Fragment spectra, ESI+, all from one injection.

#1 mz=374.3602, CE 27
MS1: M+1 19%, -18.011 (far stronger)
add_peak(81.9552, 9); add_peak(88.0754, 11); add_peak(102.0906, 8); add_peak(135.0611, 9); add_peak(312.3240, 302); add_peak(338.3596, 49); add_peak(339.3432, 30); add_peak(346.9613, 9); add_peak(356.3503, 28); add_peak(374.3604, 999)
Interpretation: Tentatively 2-[hexadecyl-[2-(2-hydroxyethoxy)ethyl]amino]ethanol, CCCCCCCCCCCCCCCCN(CCO)CCOCCO or a related isomer (C22H47NO3, [M+H]+). Estimated probability 0.57. It comes off at 193 s.
Annotated peaks: 312.3240 C20H42NO+ loss of C2H6O2; 356.3503 C22H46NO2+ loss of H2O; 374.3604 C22H48NO3+ (precursor)
Candidates for C22H47NO3 [M+H]+, with the chance of each: 2-[hexadecyl-[2-(2-hydroxyethoxy)ethyl]amino]ethanol, CCCCCCCCCCCCCCCCN(CCO)CCOCCO, p=0.57; 1-[bis(2-hydroxyethyl)amino]octadecan-2-ol, CCCCCCCCCCCCCCCCC(O)CN(CCO)CCO, p=0.03; none of these, p=0.40

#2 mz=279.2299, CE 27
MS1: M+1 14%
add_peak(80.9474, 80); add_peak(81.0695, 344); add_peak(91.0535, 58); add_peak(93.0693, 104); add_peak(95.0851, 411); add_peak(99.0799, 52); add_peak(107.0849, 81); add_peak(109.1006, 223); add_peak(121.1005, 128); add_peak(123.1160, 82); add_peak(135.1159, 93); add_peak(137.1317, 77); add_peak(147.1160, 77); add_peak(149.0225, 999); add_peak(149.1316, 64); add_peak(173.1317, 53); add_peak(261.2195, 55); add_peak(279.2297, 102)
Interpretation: Best ion formula, uncertain: C18H31O2+. May be an in-source fragment. Estimated probability 0.79. It comes off at 193 s.
Annotated peaks: 81.0695 C6H9+ loss of C12H22O2; 91.0535 C7H7+ loss of C11H24O2; 93.0693 C7H9+ loss of C11H22O2; 95.0851 C7H11+ loss of C11H20O2; 99.0799 C6H11O+ loss of C12H20O; 107.0849 C8H11+ loss of C10H20O2; 109.1006 C8H13+ loss of C10H18O2; 121.1005 C9H13+ loss of C9H18O2; 123.1160 C9H15+ loss of C9H16O2; 135.1159 C10H15+ loss of C8H16O2; 137.1317 C10H17+ loss of C8H14O2; 147.1160 C11H15+ loss of C7H16O2; 149.1316 C11H17+ loss of C7H14O2; 261.2195 C18H29O+ loss of H2O; 279.2297 C18H31O2+ (precursor)

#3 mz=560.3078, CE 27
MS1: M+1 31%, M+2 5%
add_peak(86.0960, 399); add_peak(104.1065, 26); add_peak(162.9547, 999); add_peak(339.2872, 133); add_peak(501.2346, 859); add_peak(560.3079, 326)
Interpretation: Likely the lipid LPC 18:1 (C26H52NO7P, [M+K]+). Estimated probability 0.84. It comes off at 193 s.
Annotated peaks: 86.0960 C5H12N+; 162.9547 C2H5KO4P+; 339.2872 C21H39O3+; 501.2346 C23H43KO7P+ loss of C3H9N; 560.3079 C26H52KNO7P+ (precursor)

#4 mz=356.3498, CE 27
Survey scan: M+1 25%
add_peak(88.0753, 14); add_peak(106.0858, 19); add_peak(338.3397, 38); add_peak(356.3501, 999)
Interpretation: Tentatively n-oleyldiethanolamine, CCCCCCCCC=CCCCCCCCCN(CCO)CCO or a related isomer (C22H45NO2, [M+H]+). Estimated probability 0.57. It comes off at 193 s.
Annotated peaks: 88.0753 C4H10NO+; 106.0858 C4H12NO2+; 338.3397 C22H44NO+ loss of H2O; 356.3501 C22H46NO2+ (precursor)
Candidates, with the chance of each: n-oleyldiethanolamine, CCCCCCCCC=CCCCCCCCCN(CCO)CCO as [M+H]+, p=0.57; 16-cyclohexylhexadecanoic acid, O=C(O)CCCCCCCCCCCCCCCC1CCCCC1 as [M+NH4]+, p=0.08; none of these, p=0.35

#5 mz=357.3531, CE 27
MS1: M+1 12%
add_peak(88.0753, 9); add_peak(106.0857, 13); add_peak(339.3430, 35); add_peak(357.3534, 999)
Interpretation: Best ion formula, uncertain: C22H46NO2+. What was isolated is the M+1 isotope of that ion. It comes off at 194 s.

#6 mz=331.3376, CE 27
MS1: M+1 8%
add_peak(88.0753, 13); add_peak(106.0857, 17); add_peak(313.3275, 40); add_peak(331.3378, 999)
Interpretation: The ion is C20H44NO2+. What was isolated is the M+1 isotope of that ion. It comes off at 194 s.

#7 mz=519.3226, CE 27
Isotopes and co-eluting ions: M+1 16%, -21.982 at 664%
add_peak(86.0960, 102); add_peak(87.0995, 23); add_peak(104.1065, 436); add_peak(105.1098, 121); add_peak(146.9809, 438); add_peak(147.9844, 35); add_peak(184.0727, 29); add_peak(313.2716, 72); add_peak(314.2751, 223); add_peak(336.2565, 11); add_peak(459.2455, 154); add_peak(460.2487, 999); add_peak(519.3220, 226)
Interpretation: A weak lead: LPC 16:0, C24H50NO7P, [M+Na]+. What was isolated is the M+1 isotope of that ion. Estimated probability 0.68. It comes off at 194 s.

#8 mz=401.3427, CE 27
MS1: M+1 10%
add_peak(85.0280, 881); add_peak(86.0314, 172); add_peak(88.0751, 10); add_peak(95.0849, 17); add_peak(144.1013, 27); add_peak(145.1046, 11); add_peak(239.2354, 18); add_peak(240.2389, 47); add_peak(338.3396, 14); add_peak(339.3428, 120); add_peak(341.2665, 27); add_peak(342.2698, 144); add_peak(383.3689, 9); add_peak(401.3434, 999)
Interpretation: The ion is C23H46NO4+. Class: Fatty Acyls. What was isolated is the M+1 isotope of that ion. Estimated probability 0.97. It comes off at 194 s.

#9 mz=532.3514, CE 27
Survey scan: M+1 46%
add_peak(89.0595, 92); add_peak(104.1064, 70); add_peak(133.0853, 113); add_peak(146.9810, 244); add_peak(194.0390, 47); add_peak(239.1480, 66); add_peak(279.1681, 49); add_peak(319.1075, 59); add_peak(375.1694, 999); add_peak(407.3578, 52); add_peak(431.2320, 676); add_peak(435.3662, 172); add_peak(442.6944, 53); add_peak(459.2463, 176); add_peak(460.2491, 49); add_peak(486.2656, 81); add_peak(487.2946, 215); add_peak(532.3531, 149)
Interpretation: Best ion formula, uncertain: C24H54NO9S+. This spectrum alone may not be enough to confirm it. Estimated probability 0.67. It comes off at 194 s.
Annotated peaks: 89.0595 C4H9O2+; 133.0853 C6H13O3+; 239.1480 C10H23O6+; 319.1075 C10H23O9S+; 375.1694 C14H31O9S+ loss of C10H23N; 431.2320 C18H39O9S+ loss of C6H15N; 435.3662 C24H51O6+ loss of H3NO3S; 487.2946 C22H47O9S+ loss of C2H7N; 532.3531 C24H54NO9S+ (precursor)
Candidates for C24H50O9S [M+NH4]+, with the chance of each: CCCCCCCCCCCCCCOCCOCCOCCOCCOCCOS(=O)(=O)O, p=0.30; none of these, p=0.70

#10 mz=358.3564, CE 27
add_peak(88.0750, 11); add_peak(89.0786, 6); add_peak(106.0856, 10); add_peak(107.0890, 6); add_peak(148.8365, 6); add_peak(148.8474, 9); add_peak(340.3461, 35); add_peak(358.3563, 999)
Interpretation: Neutral losses: H2O to 340.3461. Fragments with one fitting formula: 106.0856 C4H12NO2+, 88.0750 C4H10NO+. No formula scored well. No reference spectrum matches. It comes off at 195 s.

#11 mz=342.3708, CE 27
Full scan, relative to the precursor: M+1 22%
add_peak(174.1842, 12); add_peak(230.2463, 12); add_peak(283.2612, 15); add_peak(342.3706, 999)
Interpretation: The ion is C22H48NO+. This scan alone may not settle the call. Estimated probability 0.94. It comes off at 196 s.
Annotated peaks: 174.1842 C10H24NO+ loss of C12H24; 230.2463 C14H32NO+ loss of C8H16; 342.3706 C22H48NO+ (precursor)

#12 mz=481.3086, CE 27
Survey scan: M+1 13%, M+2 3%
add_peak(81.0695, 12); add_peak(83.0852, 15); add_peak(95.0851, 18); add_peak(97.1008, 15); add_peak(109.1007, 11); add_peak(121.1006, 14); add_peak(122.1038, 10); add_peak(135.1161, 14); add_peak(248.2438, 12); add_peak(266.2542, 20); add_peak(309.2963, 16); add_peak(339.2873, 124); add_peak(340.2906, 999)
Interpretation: The ion is C23H47NO7P+. Class: Glycerophospholipids. What was isolated is the M+1 isotope of that ion. Estimated probability 0.97. It comes off at 196 s.

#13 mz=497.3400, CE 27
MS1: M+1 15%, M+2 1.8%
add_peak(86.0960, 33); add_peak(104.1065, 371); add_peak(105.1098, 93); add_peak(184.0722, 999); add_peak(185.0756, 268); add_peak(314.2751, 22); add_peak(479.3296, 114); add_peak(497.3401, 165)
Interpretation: The ion is C24H51NO7P+. Class: Glycerophospholipids. What was isolated is the M+1 isotope of that ion. Estimated probability 0.94. It comes off at 197 s.

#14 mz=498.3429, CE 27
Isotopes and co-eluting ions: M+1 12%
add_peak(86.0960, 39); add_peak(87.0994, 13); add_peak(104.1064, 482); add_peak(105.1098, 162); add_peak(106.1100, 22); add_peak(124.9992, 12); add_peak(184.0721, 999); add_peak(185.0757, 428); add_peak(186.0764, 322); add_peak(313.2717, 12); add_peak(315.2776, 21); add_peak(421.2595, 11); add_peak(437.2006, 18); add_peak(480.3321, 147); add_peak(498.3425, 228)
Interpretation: Neutral losses: H2O to 480.3321. Fragments with one fitting formula: 104.1064 C5H14NO+. Possible markers: 104.1064 (choline). Ranked ion formulas (unconfirmed): C25H49NNaO7+ 0.24. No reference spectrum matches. It comes off at 197 s.

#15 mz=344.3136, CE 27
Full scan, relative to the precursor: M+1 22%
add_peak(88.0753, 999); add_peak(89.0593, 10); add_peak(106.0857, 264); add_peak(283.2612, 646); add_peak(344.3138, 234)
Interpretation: Tentatively N,N-bis(2-hydroxyethyl)hexadecanamide, CCCCCCCCCCCCCCCC(=O)N(CCO)CCO or a related isomer (C20H41NO3, [M+H]+). Class: Fatty Acyls. Estimated probability 0.65. It comes off at 198 s.
Annotated peaks: 88.0753 C4H10NO+; 106.0857 C4H12NO2+; 283.2612 C18H35O2+ loss of C2H7NO; 344.3138 C20H42NO3+ (precursor)
Candidates for C20H41NO3 [M+H]+, with the chance of each: N,N-bis(2-hydroxyethyl)hexadecanamide, CCCCCCCCCCCCCCCC(=O)N(CCO)CCO, p=0.65; 2-(2-hydroxyethylamino)ethyl hexadecanoate, CCCCCCCCCCCCCCCC(=O)OCCNCCO (in silico), p=0.04; none of these, p=0.31

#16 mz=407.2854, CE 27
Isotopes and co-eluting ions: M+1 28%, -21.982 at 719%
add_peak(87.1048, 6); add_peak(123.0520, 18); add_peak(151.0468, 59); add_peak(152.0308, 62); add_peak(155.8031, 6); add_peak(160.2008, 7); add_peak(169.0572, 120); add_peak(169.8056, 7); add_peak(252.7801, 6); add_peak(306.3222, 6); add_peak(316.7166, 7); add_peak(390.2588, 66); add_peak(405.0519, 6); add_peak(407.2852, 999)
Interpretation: Likely Gln-C16:0, CCCCCCCCCCCCCCCC(=O)NC(CCC(N)=O)C(=O)O or a close isomer (C21H40N2O4, [M+Na]+). Class: Carboxylic acids and derivatives. Estimated probability 0.78. It comes off at 198 s.
Annotated peaks: 123.0520 C4H8N2NaO+; 151.0468 C5H8N2NaO2+; 152.0308 C5H7NNaO3+; 169.0572 C5H10N2NaO3+; 390.2588 C21H37NNaO4+ loss of NH3; 407.2852 C21H40N2NaO4+ (precursor)
Candidates for C21H40N2O4 [M+Na]+, with the chance of each: Gln-C16:0, CCCCCCCCCCCCCCCC(=O)NC(CCC(N)=O)C(=O)O, p=0.78; none of these, p=0.22

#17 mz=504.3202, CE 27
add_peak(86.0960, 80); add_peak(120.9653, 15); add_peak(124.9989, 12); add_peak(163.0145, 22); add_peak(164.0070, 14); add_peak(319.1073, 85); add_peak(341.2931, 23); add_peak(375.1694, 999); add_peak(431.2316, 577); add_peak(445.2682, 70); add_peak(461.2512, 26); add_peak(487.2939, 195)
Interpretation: Ion C29H47NO4P+, likely [M+NH4]+ of C29H43O4P; structure open. Estimated probability 0.72. The spectrum may be mixed. It comes off at 199 s.
Annotated peaks: 319.1073 C17H20O4P+ loss of C12H27N; 375.1694 C21H28O4P+ loss of C8H19N; 431.2316 C25H36O4P+ loss of C4H11N; 487.2939 C29H44O4P+ loss of NH3
Candidates for C29H43O4P [M+NH4]+, with the chance of each: CC(C)(C)c1cc2c(c(C(C)(C)C)c1)OP(=O)(O)Oc1c(cc(C(C)(C)C)cc1C(C)(C)C)C2, p=0.55; none of these, p=0.45

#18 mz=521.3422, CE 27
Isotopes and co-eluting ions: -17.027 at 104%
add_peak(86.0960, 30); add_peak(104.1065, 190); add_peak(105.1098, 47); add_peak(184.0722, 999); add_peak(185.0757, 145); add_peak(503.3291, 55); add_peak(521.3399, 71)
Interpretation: A weak lead: LPC 18:2, C26H50NO7P, [M+H]+. What was isolated is the M+1 isotope of that ion. Estimated probability 0.61. It comes off at 199 s.

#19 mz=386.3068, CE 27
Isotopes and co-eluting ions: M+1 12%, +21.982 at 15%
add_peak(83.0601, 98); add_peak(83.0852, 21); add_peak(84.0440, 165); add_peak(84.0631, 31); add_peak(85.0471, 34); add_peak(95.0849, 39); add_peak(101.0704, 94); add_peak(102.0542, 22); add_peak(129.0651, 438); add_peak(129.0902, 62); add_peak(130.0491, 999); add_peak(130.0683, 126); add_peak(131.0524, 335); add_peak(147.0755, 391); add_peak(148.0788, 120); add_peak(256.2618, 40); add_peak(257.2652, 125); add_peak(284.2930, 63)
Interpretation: Likely Gln-C16:0, CCCCCCCCCCCCCCCC(=O)NC(CCC(N)=O)C(=O)O or a close isomer (C21H40N2O4, [M+H]+). Class: Carboxylic acids and derivatives. What was isolated is the M+1 isotope of that ion. Estimated probability 0.82. It comes off at 200 s.

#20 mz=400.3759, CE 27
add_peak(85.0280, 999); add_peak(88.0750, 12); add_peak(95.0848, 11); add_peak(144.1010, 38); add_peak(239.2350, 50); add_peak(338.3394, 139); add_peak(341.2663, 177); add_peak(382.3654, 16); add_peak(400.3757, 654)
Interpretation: Ranked ion formulas (unconfirmed): C24H50NO3+ 0.89. The first would be C24H49NO3 as [M+H]+. Assuming C24H50NO3+: main product ions: 338.3394 C22H44NO+, 239.2350 C16H31O+, 85.0280 C4H5O2+. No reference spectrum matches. The spectrum may be mixed. It comes off at 200 s.

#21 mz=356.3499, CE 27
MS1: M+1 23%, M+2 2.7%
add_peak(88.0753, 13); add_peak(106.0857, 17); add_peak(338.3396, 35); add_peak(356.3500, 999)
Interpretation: Tentatively n-oleyldiethanolamine, CCCCCCCCC=CCCCCCCCCN(CCO)CCO or a related isomer (C22H45NO2, [M+H]+). Estimated probability 0.57. It comes off at 201 s.
Annotated peaks: 88.0753 C4H10NO+; 106.0857 C4H12NO2+; 338.3396 C22H44NO+ loss of H2O; 356.3500 C22H46NO2+ (precursor)
Candidates, with the chance of each: n-oleyldiethanolamine, CCCCCCCCC=CCCCCCCCCN(CCO)CCO as [M+H]+, p=0.57; 16-cyclohexylhexadecanoic acid, O=C(O)CCCCCCCCCCCCCCCC1CCCCC1 as [M+NH4]+, p=0.08; none of these, p=0.35

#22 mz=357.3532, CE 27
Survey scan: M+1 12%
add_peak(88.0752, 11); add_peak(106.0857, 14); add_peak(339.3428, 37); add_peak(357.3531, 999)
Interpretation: Best ion formula, uncertain: C22H46NO2+. What was isolated is the M+1 isotope of that ion. It comes off at 201 s.

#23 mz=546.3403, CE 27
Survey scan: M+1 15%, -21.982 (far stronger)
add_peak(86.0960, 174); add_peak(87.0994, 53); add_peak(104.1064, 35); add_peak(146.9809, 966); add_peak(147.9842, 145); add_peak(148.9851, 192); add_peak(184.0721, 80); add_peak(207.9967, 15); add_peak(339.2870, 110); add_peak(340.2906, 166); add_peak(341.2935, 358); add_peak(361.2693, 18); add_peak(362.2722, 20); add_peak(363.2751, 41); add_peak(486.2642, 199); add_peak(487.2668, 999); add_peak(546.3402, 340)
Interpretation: Neutral losses: C3H9N to 487.2668. Fragments with one fitting formula: 86.0960 C5H12N+. No formula scored well. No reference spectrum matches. It comes off at 202 s.

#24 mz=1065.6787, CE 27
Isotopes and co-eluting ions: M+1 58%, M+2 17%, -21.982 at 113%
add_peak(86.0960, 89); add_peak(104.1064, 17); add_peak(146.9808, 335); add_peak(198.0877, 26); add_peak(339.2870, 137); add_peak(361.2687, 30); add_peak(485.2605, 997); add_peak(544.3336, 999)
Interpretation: The ion is C52H104N2NaO14P2+. Class: Glycerophospholipids. Estimated probability 0.96. It comes off at 202 s.
Annotated peaks: 86.0960 C5H12N+

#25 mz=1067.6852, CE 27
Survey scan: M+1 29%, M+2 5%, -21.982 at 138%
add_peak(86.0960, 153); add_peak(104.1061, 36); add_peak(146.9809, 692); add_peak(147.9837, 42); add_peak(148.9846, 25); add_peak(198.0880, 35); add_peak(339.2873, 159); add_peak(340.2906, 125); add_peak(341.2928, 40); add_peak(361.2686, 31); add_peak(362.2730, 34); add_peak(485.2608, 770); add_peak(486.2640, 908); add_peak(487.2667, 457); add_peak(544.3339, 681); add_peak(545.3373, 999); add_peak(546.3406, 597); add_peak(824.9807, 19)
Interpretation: Best ion formula, uncertain: C52H104N2NaO14P2+. What was isolated is the M+2 isotope of that ion. Estimated probability 0.73. It comes off at 203 s.

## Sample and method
Source: Helicoverpa armigera
MS platform: Thermo Fusion Tribrid Orbitrap
Treatment: artificial diet (control)
Method: positive mode
Material: whole larvae
Medium: artificial diet
Time: mid response (12-24 h)
This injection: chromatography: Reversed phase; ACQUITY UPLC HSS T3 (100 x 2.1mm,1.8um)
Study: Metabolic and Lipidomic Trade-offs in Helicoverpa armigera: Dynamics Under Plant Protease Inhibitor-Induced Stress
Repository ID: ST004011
